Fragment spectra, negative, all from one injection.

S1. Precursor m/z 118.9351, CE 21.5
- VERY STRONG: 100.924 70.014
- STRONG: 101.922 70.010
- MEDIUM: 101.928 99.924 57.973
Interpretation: Reads as inorganic or metal-containing ion. The spectrum may be mixed. RT = 18.0 min

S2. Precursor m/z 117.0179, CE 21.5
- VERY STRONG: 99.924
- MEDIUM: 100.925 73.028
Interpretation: Reads as inorganic or metal-containing ion. A better scan would help confirm this. The spectrum may be mixed. RT = 18.0 min

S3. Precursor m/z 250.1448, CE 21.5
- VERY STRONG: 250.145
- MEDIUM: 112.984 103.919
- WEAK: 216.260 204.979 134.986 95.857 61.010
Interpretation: Reads as inorganic or metal-containing ion. RT = 18.0 min

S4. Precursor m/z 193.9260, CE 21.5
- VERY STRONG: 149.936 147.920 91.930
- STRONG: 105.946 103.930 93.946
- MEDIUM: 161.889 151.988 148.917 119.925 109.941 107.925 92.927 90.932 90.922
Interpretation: Reads as inorganic or metal-containing ion. RT = 18.0 min

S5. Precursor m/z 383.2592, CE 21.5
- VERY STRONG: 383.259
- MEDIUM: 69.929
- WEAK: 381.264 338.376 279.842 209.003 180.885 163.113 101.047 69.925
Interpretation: Ion formula probably C25H35O3-. A better scan would help confirm this. RT = 18.0 min

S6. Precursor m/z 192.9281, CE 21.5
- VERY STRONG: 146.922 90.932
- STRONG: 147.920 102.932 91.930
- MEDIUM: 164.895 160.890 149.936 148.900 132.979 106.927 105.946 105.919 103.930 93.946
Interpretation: Reads as inorganic or metal-containing ion. RT = 18.0 min

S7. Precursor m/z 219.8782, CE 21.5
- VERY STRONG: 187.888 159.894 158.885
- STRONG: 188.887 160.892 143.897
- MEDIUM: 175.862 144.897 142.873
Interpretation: Reads as inorganic or metal-containing ion. RT = 18.0 min

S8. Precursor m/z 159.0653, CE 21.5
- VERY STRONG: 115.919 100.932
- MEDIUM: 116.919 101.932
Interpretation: Reads as inorganic or metal-containing ion. The spectrum may be mixed. RT = 18.0 min

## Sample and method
Organism or sample type: Solanum lycopersicum
MS platform: Thermo Q Exactive Plus Orbitrap
Preparation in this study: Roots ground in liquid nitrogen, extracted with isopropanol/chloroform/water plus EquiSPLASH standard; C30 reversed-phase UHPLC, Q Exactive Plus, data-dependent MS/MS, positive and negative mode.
Method: C30 reversed phase, negative mode
Extract: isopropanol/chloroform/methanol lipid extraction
Strain: Moneymaker
Treatment: hypoxia (48 h waterlogging)
Material: roots
Project: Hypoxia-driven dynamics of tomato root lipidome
